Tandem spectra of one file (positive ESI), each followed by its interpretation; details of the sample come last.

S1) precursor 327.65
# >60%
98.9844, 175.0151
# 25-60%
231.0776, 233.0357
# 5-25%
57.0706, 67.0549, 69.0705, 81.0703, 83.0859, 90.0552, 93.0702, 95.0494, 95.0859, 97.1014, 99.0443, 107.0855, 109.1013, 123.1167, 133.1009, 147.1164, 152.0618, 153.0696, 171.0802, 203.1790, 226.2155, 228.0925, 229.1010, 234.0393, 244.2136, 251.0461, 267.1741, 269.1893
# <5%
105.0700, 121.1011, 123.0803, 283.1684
Low-mass fragments fit 123.1167 C9H15+, 109.1013 C8H13+, 107.0855 C8H11+, 99.0443 C5H7O2+, 97.1014 C7H13+, 95.0859 C7H11+, 95.0494 C6H7O+, 93.0702 C7H9+, 90.0552 C3H8NO2+. It comes off at 48.6 min.

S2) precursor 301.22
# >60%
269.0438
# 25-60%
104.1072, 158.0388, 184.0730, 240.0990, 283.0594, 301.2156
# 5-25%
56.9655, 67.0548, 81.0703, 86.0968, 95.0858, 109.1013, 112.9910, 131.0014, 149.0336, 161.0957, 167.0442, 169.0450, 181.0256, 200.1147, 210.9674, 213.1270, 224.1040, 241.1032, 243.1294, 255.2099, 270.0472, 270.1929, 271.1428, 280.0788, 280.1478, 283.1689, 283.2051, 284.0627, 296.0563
Low-mass fragments fit 109.1013 C8H13+, 104.1072 C5H14NO+, 95.0858 C7H11+. It comes off at 49.0 min.

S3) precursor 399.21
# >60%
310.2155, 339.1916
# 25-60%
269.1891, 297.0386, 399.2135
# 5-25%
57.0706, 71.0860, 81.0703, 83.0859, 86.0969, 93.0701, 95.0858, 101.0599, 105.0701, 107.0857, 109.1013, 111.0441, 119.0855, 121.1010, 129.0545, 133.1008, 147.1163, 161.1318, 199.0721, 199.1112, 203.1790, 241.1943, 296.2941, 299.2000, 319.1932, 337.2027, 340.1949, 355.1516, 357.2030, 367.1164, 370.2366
Low-mass fragments fit 161.1318 C12H17+, 147.1163 C11H15+, 133.1008 C10H13+, 129.0545 C6H9O3+, 119.0855 C9H11+, 111.0441 C6H7O2+, 109.1013 C8H13+, 107.0857 C8H11+, 105.0701 C8H9+, 101.0599 C5H9O2+, 95.0858 C7H11+, 93.0701 C7H9+. It comes off at 48.7 min.

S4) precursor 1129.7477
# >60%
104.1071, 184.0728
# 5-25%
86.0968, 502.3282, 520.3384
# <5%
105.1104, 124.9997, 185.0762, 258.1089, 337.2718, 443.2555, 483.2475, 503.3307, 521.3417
Low-mass fragments fit 104.1071 C5H14NO+, 86.0968 C5H12N+. It comes off at 48.9 min.

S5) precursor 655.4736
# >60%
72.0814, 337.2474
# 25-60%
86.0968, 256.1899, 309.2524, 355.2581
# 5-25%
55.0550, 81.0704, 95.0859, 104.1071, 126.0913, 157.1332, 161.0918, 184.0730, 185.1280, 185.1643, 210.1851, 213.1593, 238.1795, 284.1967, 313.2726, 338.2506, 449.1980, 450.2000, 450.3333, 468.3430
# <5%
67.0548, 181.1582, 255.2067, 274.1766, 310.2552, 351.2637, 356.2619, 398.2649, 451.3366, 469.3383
Low-mass fragments fit 161.0918 C6H13N2O3+, 157.1332 C8H17N2O+, 126.0913 C7H12NO+, 104.1071 C5H14NO+. It comes off at 48.8 min.

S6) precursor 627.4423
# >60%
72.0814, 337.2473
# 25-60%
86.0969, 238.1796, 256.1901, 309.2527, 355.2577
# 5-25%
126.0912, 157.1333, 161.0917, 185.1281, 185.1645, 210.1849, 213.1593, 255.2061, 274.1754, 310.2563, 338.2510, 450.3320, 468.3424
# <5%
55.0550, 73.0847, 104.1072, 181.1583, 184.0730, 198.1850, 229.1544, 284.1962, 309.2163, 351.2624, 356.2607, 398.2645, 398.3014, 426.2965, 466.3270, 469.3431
Low-mass fragments fit 161.0917 C6H13N2O3+, 157.1333 C8H17N2O+, 126.0912 C7H12NO+. It comes off at 48.8 min.

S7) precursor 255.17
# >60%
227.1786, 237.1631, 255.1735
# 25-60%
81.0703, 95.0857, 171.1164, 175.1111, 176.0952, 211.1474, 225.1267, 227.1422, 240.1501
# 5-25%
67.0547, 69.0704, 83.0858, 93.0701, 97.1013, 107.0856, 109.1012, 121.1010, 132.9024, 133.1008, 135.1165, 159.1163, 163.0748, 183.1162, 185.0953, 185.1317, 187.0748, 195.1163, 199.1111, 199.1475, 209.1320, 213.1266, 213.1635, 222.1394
Low-mass fragments fit 159.1163 C12H15+, 135.1165 C10H15+, 133.1008 C10H13+, 109.1012 C8H13+, 107.0856 C8H11+, 97.1013 C7H13+, 95.0857 C7H11+, 93.0701 C7H9+, 83.0858 C6H11+, 81.0703 C6H9+. It comes off at 49.0 min.

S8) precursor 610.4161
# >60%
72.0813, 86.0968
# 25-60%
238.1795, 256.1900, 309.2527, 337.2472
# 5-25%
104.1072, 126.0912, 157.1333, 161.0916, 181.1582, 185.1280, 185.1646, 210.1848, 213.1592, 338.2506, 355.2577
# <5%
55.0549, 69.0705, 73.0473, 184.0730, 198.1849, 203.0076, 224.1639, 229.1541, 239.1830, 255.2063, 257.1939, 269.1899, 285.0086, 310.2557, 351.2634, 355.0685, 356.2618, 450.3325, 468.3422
Low-mass fragments fit 161.0916 C6H13N2O3+, 157.1333 C8H17N2O+, 126.0912 C7H12NO+, 104.1072 C5H14NO+. It comes off at 49.1 min.

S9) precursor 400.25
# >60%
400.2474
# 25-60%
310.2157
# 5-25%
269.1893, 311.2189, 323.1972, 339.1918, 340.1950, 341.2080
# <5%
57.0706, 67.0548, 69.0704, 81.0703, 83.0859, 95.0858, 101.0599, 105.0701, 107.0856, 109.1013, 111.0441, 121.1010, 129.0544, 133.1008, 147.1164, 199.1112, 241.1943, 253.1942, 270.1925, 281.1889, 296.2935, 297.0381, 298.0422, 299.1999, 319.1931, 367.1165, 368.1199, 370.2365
Low-mass fragments fit 147.1164 C11H15+, 133.1008 C10H13+, 129.0544 C6H9O3+, 111.0441 C6H7O2+, 109.1013 C8H13+, 107.0856 C8H11+, 105.0701 C8H9+, 101.0599 C5H9O2+, 95.0858 C7H11+, 83.0859 C6H11+. It comes off at 48.7 min.

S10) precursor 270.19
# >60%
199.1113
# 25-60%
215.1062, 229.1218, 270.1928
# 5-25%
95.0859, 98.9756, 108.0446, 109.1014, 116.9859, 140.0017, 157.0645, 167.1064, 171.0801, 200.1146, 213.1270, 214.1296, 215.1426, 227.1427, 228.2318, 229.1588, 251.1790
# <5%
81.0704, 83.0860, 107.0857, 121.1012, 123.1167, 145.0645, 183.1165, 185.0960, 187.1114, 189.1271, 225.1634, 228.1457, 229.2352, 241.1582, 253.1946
Low-mass fragments fit 109.1014 C8H13+, 95.0859 C7H11+. It comes off at 48.7 min.

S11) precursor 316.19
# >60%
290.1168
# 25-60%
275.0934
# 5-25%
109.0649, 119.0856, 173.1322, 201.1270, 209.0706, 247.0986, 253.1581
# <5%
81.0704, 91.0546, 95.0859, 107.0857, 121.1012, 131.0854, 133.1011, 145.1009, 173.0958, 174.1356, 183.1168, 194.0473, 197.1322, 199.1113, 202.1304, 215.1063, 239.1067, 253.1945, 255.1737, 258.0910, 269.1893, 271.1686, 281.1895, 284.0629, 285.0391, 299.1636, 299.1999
Low-mass fragments fit 173.1322 C13H17+, 119.0856 C9H11+, 109.0649 C7H9O+. It comes off at 49.0 min.

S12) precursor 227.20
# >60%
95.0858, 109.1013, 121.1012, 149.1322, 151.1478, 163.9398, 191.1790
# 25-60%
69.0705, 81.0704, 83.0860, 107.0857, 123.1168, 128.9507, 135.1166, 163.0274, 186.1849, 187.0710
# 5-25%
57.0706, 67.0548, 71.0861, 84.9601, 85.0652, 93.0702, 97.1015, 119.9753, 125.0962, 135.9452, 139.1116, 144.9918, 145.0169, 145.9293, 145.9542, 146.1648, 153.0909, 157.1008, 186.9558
Low-mass fragments fit 151.1478 C11H19+, 139.1116 C9H15O+, 125.0962 C8H13O+, 123.1168 C9H15+, 109.1013 C8H13+, 97.1015 C7H13+, 95.0858 C7H11+. It comes off at 48.7 min.

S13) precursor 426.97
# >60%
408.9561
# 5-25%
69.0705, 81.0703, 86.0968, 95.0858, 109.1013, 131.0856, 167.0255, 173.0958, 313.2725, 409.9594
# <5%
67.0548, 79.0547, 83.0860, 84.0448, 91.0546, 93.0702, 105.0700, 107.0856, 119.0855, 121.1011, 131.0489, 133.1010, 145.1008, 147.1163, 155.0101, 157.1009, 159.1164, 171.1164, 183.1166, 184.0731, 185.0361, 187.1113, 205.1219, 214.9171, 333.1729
Low-mass fragments fit 131.0856 C10H11+, 109.1013 C8H13+, 95.0858 C7H11+. It comes off at 48.6 min.

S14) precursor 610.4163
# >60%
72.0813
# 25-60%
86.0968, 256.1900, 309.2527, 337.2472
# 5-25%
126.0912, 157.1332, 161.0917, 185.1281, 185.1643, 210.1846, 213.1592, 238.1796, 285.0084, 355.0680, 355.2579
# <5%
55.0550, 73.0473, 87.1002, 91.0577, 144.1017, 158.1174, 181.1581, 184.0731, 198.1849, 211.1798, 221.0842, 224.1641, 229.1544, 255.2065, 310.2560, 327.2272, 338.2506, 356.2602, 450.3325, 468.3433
Low-mass fragments fit 161.0917 C6H13N2O3+, 157.1332 C8H17N2O+, 126.0912 C7H12NO+. It comes off at 48.7 min.

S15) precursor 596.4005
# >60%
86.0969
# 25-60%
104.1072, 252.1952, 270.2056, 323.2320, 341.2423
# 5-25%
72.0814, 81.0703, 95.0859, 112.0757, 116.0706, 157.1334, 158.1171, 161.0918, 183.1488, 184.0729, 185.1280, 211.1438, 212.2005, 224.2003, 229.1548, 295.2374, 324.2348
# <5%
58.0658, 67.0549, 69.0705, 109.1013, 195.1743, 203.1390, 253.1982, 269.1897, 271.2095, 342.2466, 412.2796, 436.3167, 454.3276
Low-mass fragments fit 161.0918 C6H13N2O3+, 158.1171 C8H16NO2+, 157.1334 C8H17N2O+, 116.0706 C5H10NO2+, 112.0757 C6H10NO+, 104.1072 C5H14NO+, 95.0859 C7H11+. It comes off at 49.1 min.

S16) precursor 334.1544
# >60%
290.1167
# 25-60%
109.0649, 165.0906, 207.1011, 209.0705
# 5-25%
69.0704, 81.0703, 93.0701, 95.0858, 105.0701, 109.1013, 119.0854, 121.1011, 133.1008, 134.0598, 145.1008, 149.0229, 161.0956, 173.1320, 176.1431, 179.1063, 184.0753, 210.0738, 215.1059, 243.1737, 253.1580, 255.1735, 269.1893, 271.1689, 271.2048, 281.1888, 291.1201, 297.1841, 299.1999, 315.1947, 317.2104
Low-mass fragments fit 173.1320 C13H17+, 161.0956 C11H13O+, 145.1008 C11H13+, 133.1008 C10H13+, 119.0854 C9H11+, 109.1013 C8H13+, 109.0649 C7H9O+, 105.0701 C8H9+, 95.0858 C7H11+, 93.0701 C7H9+. It comes off at 48.6 min.

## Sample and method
Source: Aspergillus wentii
MS platform: Q Exactive
Dataset: FAC-MS A terreus
Repository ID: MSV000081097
